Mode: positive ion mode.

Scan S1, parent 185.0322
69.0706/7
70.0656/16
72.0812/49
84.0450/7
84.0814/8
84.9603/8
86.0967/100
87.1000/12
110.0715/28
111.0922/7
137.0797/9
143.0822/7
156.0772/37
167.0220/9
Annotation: Unknown. Eluted at 0.6 min.

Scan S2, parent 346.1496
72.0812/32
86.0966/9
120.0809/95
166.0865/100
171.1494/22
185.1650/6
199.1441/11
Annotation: Precursor loses C6H12O6 to 166.0865. Fragments with one fitting formula: 171.1494 C9H19N2O+, 120.0809 C8H10N+, 72.0812 C4H10N+. Eluted at 1.0 min.

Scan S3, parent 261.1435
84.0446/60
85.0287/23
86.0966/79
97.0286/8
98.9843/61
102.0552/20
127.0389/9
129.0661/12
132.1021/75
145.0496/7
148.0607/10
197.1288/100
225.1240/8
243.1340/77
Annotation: Precursor loses H2O to 243.1340. Tentatively Glu-Leu, CC(C)CC(NC(=O)C(N)CCC(=O)O)C(=O)O or a related isomer (C11H20N2O5, [M+H]+). Likely class: Carboxylic acids and derivatives. (p = 0.52). Eluted at 1.0 min.
Possible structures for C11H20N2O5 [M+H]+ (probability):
Glu-Leu, CC(C)CC(NC(=O)C(N)CCC(=O)O)C(=O)O 0.41
other 0.59

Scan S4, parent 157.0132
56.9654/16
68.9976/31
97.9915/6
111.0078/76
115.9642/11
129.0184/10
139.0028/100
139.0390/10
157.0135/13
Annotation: Precursor loses H2O to 139.0028, CO to 129.0184, CH2O2 to 111.0078. Assigned ions: 129.0184 C5H5O4+, 111.0078 C5H3O3+, 68.9976 C3HO2+. Tentatively Aconitic acid, O=C(O)C=C(CC(=O)O)C(=O)O or a related isomer (C6H6O6, [M+H-H2O]+). (p = 0.50). Eluted at 1.2 min.
Possible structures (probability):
Citric acid, O=C(O)CC(O)(CC(=O)O)C(=O)O as [M+H-2H2O]+ 0.30
Aconitic acid, O=C(O)C=C(CC(=O)O)C(=O)O as [M+H-H2O]+ 0.19
3,4-dihydroxyhexa-2,4-dienedioic acid, O=C(O)C=C(O)C(O)=CC(=O)O as [M+H-H2O]+ 0.03
other 0.48

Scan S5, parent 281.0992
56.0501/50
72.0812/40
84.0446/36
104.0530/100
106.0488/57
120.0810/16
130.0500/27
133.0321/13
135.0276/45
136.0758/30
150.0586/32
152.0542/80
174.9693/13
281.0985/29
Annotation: Best ion formula, uncertain: C10H21N2O3S2+. (p = 0.66). Eluted at 1.2 min.
Possible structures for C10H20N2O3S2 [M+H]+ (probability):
H-met-met-oh, CSCCC(N)C(=O)NC(CCSC)C(=O)O 0.45
other 0.55

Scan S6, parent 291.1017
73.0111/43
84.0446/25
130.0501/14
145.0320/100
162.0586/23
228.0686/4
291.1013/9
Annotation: Precursor loses C5H7NO3 to 162.0586. Tentatively CC=CSCC(NC(=O)CCC(N)C(=O)O)C(=O)O (C11H18N2O5S, [M+H]+). (p = 0.64). Eluted at 1.3 min.
Possible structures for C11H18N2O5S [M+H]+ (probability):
CC=CSCC(NC(=O)CCC(N)C(=O)O)C(=O)O 0.64
other 0.36

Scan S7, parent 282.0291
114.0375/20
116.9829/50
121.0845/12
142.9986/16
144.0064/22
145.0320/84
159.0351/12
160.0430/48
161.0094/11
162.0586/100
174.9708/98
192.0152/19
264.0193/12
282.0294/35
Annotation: Precursor loses H2O to 264.0193. Peaks explained: 174.9708 C6H7S3+, 162.0586 C6H12NO2S+, 160.0430 C6H10NO2S+, 145.0320 C6H9O2S+, 116.9829 C4H5S2+, 114.0375 C5H8NS+. Best ion formula, uncertain: C9H16NO3S3+. (p = 0.54). Eluted at 1.4 min.

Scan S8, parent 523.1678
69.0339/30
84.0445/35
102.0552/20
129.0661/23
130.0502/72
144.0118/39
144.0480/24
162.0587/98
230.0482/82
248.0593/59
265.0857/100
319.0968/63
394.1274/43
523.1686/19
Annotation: Fragments with one fitting formula: 130.0502 C5H8NO3+, 84.0445 C4H6NO+, 69.0339 C4H5O+. Eluted at 1.5 min.

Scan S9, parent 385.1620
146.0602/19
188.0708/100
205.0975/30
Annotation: Precursor loses C6H12O6 to 205.0975. Formula candidates: C17H25N2O8+ 0.27; C18H29N2O3S2+ 0.13. Eluted at 1.5 min.

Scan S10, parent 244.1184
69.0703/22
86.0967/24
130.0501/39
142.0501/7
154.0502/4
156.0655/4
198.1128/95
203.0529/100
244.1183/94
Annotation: Precursor loses CH2O2 to 198.1128. Composition C11H18NO5+; not identified further. Likely class: Carboxylic acids and derivatives. (p = 0.99). Eluted at 1.6 min.

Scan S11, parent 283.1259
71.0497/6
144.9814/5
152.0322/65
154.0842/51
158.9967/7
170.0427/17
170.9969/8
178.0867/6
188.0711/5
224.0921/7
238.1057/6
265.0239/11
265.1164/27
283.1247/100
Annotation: Precursor loses H2O to 265.1164, C5H7NO3 to 154.0842. Fragments with one fitting formula: 71.0497 C4H7O+. Formula candidates: C11H20N2NaO5+ 0.11. Eluted at 1.6 min.

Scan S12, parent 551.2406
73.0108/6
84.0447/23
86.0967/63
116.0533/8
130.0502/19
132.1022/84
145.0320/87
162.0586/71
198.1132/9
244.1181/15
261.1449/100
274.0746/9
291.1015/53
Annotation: Fragments with one fitting formula: 132.1022 C6H14NO2+, 86.0967 C5H12N+, 84.0447 C4H6NO+. Eluted at 1.7 min.

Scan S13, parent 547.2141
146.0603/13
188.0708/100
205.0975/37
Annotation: Formula candidates: C23H35N2O13+ 0.71. Eluted at 1.7 min.

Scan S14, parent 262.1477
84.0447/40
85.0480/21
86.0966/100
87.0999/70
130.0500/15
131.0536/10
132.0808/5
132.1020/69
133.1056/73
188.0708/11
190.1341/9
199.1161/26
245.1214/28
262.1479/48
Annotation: Precursor loses NH3 to 245.1214, C5H7NO3 to 133.1056. Best ion formula, uncertain: C12H24NO3S+. This spectrum alone may not be enough to confirm it. (p = 0.72). Eluted at 1.8 min.

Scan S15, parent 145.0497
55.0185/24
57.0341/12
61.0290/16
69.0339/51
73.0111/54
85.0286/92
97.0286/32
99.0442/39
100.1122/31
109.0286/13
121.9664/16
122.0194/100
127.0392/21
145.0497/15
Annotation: Precursor loses H2O to 127.0392, 2 H2O to 109.0286, CH2O2 to 99.0442, C2H4O2 to 85.0286. Main product ions: 85.0286 C4H5O2+, 69.0339 C4H5O+. Composition C6H9O4+; not identified further. Likely class: Oxepanes. (p = 1.00). Eluted at 1.8 min.

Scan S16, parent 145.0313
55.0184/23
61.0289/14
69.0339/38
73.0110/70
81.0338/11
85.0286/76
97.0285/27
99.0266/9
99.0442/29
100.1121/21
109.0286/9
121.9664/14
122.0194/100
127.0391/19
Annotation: Precursor loses CH4S to 97.0285. Likely formula C6H8O2S ([M+H]+, ion C6H9O2S+). (p = 0.74). Eluted at 1.9 min.

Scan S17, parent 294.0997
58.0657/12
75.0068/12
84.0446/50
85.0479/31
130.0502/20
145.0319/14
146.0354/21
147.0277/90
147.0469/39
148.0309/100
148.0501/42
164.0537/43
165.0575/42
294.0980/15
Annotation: Precursor loses C5H7NO3 to 165.0575. Fragments with one fitting formula: 130.0502 C5H8NO3+, 84.0446 C4H6NO+, 58.0657 C3H8N+. Eluted at 1.9 min.

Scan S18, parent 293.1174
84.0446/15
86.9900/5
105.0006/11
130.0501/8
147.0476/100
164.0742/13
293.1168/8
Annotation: Precursor loses C5H7NO3 to 164.0742. Main product ions: 164.0742 C6H14NO2S+, 147.0476 C6H11O2S+, 105.0006 C3H5O2S+, 84.0446 C4H6NO+. [M+H]+ of C11H20N2O5S, probably CCCSCC(NC(=O)CCC(N)C(=O)O)C(=O)O. Likely class: Carboxylic acids and derivatives. (p = 0.73). Eluted at 2.1 min.
Possible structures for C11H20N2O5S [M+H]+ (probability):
CCCSCC(NC(=O)CCC(N)C(=O)O)C(=O)O 0.73
other 0.27

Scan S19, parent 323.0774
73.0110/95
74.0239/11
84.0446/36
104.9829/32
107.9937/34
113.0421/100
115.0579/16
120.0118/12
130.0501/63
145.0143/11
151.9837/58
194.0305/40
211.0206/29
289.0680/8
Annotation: Fragments with one fitting formula: 130.0501 C5H8NO3+, 84.0446 C4H6NO+, 74.0239 C2H4NO2+. Eluted at 3.6 min.

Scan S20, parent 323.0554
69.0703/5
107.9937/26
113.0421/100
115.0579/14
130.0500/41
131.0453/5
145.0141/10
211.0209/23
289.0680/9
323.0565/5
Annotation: Fragments with one fitting formula: 130.0500 C5H8NO3+, 69.0703 C5H9+. Formula candidates: C10H15N2O8S+ 0.12. Eluted at 3.7 min.

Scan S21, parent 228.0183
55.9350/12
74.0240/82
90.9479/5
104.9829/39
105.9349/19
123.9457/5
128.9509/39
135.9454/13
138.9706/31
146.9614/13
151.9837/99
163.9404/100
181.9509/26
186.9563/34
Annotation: Fragment formulas: 151.9837 C3H6NO2S2+, 128.9509 CH5OS3+, 74.0240 C2H4NO2+. Composition C6H14NO2S3+; not identified further. Likely class: Carboxylic acids and derivatives. (p = 0.97). Eluted at 4.0 min.

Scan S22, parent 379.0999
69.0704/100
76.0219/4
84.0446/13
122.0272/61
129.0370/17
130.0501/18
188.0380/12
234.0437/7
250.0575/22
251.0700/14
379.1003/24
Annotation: Precursor loses C5H7NO3 to 250.0575. Formula candidates: C14H23N2O6S2+ 0.80. The first would be C14H22N2O6S2 as [M+H]+. Assuming C14H23N2O6S2+: main product ions: 122.0272 C3H8NO2S+, 69.0704 C5H9+. Eluted at 4.2 min.

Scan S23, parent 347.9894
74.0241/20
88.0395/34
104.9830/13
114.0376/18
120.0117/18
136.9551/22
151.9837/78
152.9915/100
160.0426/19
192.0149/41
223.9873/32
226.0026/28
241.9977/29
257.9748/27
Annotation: Fragments with one fitting formula: 88.0395 C3H6NO2+, 74.0241 C2H4NO2+. Eluted at 4.3 min.

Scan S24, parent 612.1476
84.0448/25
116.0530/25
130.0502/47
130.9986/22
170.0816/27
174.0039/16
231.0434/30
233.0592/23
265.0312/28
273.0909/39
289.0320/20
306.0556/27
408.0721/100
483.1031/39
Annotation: Fragments with one fitting formula: 170.0816 C8H12NO3+, 130.0502 C5H8NO3+, 84.0448 C4H6NO+. Eluted at 4.4 min.

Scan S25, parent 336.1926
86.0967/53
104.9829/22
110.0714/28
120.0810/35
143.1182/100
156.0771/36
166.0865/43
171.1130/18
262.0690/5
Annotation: Tentatively Gly-Leu-Phe, CC(C)CC(NC(=O)CN)C(=O)NC(Cc1ccccc1)C(=O)O or a related isomer (C17H25N3O4, [M+H]+). (p = 0.51). Eluted at 4.6 min.
Possible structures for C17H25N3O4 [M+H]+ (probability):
Gly-Leu-Phe, CC(C)CC(NC(=O)CN)C(=O)NC(Cc1ccccc1)C(=O)O 0.29
Gly-Ile-Phe, CCC(C)C(NC(=O)CN)C(=O)NC(Cc1ccccc1)C(=O)O 0.03
other 0.68

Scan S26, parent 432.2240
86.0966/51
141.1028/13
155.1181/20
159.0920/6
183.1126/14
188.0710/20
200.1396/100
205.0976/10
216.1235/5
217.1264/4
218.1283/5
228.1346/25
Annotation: Assigned ions: 200.1396 C9H18N3O2+, 86.0966 C5H12N+. Likely formula C21H29N5O5 ([M+H]+, ion C21H30N5O5+). (p = 1.00). Eluted at 4.6 min.
Possible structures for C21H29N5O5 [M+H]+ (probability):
CCC(C)C(NC(=O)C(N)CC(N)=O)C(=O)NC(Cc1c[nH]c2ccccc12)C(=O)O 0.08
CC(C)CC(NC(=O)C(N)CC(N)=O)C(=O)NC(Cc1c[nH]c2ccccc12)C(=O)O 0.04
other 0.88

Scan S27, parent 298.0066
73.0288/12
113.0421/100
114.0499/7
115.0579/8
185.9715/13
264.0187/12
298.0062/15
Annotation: Precursor loses H2S to 264.0187. Fragments with one fitting formula: 73.0288 C3H5O2+. Eluted at 5.0 min.

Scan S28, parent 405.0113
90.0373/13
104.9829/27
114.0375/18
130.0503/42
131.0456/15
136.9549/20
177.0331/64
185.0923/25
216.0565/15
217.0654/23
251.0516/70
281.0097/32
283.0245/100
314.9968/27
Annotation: Fragments with one fitting formula: 130.0503 C5H8NO3+. Eluted at 5.2 min.

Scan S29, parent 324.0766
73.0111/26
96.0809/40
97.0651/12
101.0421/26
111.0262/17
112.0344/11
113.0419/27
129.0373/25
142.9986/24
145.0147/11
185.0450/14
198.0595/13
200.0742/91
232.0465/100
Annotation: Fragments with one fitting formula: 97.0651 C6H9O+, 96.0809 C6H10N+. Eluted at 5.2 min.

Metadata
Mass spectrometer: Q Exactive
Material: Onions
Method: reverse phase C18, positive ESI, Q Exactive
Extract: methanol-water 1:1
Data set: Burger ingredients common human diet
Tags: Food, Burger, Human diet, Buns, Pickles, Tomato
